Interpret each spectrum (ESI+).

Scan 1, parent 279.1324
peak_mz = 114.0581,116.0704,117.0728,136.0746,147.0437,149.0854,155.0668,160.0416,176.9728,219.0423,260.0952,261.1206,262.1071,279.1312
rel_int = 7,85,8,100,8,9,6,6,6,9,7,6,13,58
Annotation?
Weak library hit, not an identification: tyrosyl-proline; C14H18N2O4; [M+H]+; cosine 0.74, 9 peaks. Candidate ion formulas, none certain: C14H19N2O4+ (score 0.88, explains 43%). Top candidate: [M+H]+ of C14H18N2O4. Assuming C14H19N2O4+: fragment formulas: 262.1071 C14H16NO4+, 136.0746 C8H10NO+, 116.0704 C5H10NO2+. Precursor loses NH3 to 262.1071. Eluted at 1.8 min.

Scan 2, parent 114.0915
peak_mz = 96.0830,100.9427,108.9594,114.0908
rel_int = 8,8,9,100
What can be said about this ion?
Ion formula probably C6H12NO+. Eluted at 1.8 min.

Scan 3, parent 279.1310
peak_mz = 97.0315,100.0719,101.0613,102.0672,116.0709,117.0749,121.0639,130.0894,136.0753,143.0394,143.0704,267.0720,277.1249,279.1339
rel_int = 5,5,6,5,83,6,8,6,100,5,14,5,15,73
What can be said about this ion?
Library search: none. Formula: undetermined. By mass alone: 143.0704 C7H11O3+, 116.0709 C5H10NO2+. Eluted at 1.9 min.

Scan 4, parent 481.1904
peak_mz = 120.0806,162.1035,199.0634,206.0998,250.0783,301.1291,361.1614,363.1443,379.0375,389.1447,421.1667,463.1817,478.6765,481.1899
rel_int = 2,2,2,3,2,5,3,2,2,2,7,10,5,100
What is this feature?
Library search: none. Formula: undetermined. Precursor loses H2O to 463.1817, C6H12O6 to 301.1291. By mass alone: 120.0806 C8H10N+. Eluted at 1.9 min.

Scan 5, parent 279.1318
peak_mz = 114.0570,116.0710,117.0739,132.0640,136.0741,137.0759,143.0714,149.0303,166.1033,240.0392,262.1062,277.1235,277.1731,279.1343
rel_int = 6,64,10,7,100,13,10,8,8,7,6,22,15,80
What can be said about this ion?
The ion is C14H19N2O4+. This scan alone may not settle the call. Eluted at 1.9 min.

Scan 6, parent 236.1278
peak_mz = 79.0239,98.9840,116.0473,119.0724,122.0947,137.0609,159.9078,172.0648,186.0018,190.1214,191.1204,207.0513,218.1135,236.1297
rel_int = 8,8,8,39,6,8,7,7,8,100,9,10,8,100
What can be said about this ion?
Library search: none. Candidate ion formulas, none certain: C13H18NO3+ (score 0.94, explains 38%). Top candidate: [M+H]+ of C13H17NO3. Precursor loses CH2O2 to 190.1214. Eluted at 1.9 min.

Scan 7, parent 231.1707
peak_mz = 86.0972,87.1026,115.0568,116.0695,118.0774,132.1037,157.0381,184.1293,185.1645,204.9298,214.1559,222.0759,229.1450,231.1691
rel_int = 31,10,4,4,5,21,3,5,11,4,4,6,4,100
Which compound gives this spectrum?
The ion is C11H23N2O3+. This scan alone may not settle the call. Eluted at 2.0 min.

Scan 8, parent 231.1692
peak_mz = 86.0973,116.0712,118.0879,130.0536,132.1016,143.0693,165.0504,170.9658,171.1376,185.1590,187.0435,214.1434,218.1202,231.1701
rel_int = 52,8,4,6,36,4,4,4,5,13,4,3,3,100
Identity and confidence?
C11H23N2O3+; most likely C11H22N2O3 as [M+H]+. No structure assigned. This scan alone may not settle the call. Eluted at 2.0 min.
Ranked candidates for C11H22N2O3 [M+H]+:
Valylleucine, CC(C)CC(NC(=O)C(N)C(C)C)C(=O)O: 7%
ValylIsoleucine, CCC(C)C(NC(=O)C(N)C(C)C)C(=O)O: 6%
Leucylvaline, CC(C)CC(N)C(=O)NC(C(=O)O)C(C)C: 5%
CCCCNCC(=O)NC(C(=O)O)C(C)C: 3%
2-(5-aminopentanoylamino)-4-methylpentanoic acid, CC(C)CC(NC(=O)CCCCN)C(=O)O: 3%
other: 76%

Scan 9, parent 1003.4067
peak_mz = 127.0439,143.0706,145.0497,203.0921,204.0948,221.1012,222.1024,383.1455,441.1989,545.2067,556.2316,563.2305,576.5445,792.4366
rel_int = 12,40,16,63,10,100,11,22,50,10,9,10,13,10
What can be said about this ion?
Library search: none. Formula: undetermined. By mass alone: 143.0706 C7H11O3+. Eluted at 2.0 min.

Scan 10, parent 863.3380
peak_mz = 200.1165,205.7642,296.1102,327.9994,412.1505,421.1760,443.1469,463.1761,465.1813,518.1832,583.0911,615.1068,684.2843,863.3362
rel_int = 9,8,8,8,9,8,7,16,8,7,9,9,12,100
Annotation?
Ion formula probably C33H60NaO24+. This ion alone may not settle the call. Eluted at 2.0 min.

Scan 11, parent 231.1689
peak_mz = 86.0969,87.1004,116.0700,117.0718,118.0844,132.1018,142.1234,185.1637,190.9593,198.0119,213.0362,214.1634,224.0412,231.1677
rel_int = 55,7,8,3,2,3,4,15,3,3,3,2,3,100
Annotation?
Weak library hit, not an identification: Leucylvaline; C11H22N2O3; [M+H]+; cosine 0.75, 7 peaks. Candidate ion formulas, none certain: C11H23N2O3+ (score 0.59, explains 43%). Top candidate: [M+H]+ of C11H22N2O3. Precursor loses CH2O2 to 185.1637. By mass alone: 116.0700 C5H10NO2+, 86.0969 C5H12N+. Eluted at 2.0 min.

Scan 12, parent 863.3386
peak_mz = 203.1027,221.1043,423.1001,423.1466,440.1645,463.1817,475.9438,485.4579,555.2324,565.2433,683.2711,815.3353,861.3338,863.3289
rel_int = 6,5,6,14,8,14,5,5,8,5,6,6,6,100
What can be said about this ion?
Ion formula probably C33H60NaO24+. This ion alone may not settle the call. Eluted at 2.0 min.

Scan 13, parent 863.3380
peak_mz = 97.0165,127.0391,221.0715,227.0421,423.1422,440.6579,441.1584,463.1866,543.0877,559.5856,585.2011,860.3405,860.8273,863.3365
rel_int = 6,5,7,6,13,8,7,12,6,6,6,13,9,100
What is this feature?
Ion formula probably C33H60NaO24+. This ion alone may not settle the call. Eluted at 2.0 min.

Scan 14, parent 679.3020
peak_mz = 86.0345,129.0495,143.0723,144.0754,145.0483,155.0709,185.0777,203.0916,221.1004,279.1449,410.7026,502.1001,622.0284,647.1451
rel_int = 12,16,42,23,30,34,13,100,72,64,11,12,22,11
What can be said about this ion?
C27H51O19+; most likely C27H50O19 as [M+H]+. No structure assigned. This scan alone may not settle the call. Eluted at 2.0 min.

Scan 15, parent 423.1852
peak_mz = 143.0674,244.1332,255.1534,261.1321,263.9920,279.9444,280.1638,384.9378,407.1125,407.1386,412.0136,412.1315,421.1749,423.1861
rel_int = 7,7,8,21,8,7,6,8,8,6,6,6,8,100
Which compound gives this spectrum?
Ion formula probably C18H31O11+. This ion alone may not settle the call. Eluted at 2.0 min.

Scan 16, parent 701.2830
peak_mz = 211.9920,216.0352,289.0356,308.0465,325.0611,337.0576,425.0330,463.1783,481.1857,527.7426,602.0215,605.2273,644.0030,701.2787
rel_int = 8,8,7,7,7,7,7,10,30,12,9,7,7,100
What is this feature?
C27H50NaO19+; most likely C27H50O19 as [M+Na]+. No structure assigned. This ion alone may not settle the call. Eluted at 2.0 min.

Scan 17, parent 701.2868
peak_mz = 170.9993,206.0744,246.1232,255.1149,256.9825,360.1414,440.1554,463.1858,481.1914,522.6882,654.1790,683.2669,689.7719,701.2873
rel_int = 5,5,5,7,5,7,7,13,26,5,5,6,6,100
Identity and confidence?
Ion formula probably C27H50NaO19+. This ion alone may not settle the call. Eluted at 2.1 min.

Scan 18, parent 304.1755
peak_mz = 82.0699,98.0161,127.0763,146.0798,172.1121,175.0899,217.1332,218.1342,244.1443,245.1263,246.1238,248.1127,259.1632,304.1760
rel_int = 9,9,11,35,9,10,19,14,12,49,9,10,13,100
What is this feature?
The ion is C14H26NO6+. This scan alone may not settle the call. Eluted at 2.1 min.

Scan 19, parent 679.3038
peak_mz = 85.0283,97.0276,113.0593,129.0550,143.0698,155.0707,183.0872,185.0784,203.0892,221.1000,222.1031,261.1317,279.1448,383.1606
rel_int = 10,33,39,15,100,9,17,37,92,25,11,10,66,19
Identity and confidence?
Fragment formulas: 279.1448 C12H23O7+, 143.0698 C7H11O3+, 113.0593 C6H9O2+, 97.0276 C5H5O2+. C27H51O19+; most likely C27H50O19 as [M+H]+. No structure assigned. Eluted at 2.1 min.

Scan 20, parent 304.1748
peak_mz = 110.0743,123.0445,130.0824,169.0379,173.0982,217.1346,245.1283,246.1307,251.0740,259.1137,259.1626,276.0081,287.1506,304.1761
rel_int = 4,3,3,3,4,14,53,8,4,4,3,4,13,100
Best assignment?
Ion formula probably C14H26NO6+. This scan alone may not settle the call. Eluted at 2.1 min.

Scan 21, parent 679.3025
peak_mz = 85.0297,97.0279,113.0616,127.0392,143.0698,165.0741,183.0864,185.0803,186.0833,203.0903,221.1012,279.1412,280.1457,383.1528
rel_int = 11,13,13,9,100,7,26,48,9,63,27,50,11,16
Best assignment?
Fragment formulas: 203.0903 C9H15O5+, 143.0698 C7H11O3+. C27H51O19+; most likely C27H50O19 as [M+H]+. No structure assigned. Eluted at 2.1 min.

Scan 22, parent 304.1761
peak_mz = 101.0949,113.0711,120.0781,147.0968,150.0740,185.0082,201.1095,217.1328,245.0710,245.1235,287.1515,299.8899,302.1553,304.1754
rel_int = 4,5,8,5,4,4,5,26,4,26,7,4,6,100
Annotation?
Main product ions: 287.1515 C15H19N4O2+, 217.1328 C13H17N2O+, 113.0711 C5H9N2O+. Ion formula probably C15H22N5O2+. Eluted at 2.1 min.

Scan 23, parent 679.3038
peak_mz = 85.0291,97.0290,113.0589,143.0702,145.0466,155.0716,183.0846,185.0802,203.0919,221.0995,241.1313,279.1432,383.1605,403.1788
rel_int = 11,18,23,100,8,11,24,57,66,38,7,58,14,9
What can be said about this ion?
Peaks explained: 279.1432 C12H23O7+, 203.0919 C9H15O5+, 185.0802 C9H13O4+, 143.0702 C7H11O3+, 113.0589 C6H9O2+, 97.0290 C5H5O2+. C27H51O19+; most likely C27H50O19 as [M+H]+. No structure assigned. Eluted at 2.1 min.

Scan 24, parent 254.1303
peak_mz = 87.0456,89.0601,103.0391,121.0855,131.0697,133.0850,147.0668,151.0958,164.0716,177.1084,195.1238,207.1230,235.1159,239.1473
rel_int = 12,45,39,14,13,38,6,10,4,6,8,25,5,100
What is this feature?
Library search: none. Formula: undetermined. Eluted at 2.1 min.

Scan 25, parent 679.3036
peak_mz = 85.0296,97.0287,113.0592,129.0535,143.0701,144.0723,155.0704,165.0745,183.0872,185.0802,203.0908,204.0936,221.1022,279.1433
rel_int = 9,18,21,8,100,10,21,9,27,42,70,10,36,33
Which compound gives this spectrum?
Peaks explained: 221.1022 C9H17O6+, 203.0908 C9H15O5+, 185.0802 C9H13O4+, 143.0701 C7H11O3+. C27H51O19+; most likely C27H50O19 as [M+H]+. No structure assigned. Eluted at 2.1 min.

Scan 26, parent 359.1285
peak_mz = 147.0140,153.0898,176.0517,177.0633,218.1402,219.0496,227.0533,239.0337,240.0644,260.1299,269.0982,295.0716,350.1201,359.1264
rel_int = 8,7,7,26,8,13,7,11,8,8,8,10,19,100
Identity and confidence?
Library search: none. Formula: undetermined. Eluted at 2.1 min.

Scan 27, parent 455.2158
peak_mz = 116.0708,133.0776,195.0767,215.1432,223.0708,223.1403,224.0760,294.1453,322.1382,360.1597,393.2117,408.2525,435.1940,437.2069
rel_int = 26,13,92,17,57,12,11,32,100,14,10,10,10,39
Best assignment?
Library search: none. Formula: undetermined. Precursor loses H2O to 437.2069. By mass alone: 116.0708 C5H10NO2+. Eluted at 2.2 min.

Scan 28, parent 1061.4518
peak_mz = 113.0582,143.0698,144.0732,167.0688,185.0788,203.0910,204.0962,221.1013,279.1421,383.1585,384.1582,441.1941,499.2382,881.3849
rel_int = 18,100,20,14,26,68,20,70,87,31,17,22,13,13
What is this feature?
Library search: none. Formula: undetermined. Precursor loses C6H12O6 to 881.3849. Eluted at 2.2 min.

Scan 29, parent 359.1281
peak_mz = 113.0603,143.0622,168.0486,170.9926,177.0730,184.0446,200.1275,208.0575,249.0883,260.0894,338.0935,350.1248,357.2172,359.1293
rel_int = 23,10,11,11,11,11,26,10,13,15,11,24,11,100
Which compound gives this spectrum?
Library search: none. Formula: undetermined. By mass alone: 113.0603 C6H9O2+. Eluted at 2.2 min.

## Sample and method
Sample origin: Homo sapiens
Acquired on: maXis
Study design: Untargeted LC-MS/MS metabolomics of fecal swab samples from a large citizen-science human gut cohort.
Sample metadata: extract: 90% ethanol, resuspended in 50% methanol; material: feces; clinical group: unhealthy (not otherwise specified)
Project: AmericanGut3K dataset
Tags: Fecal
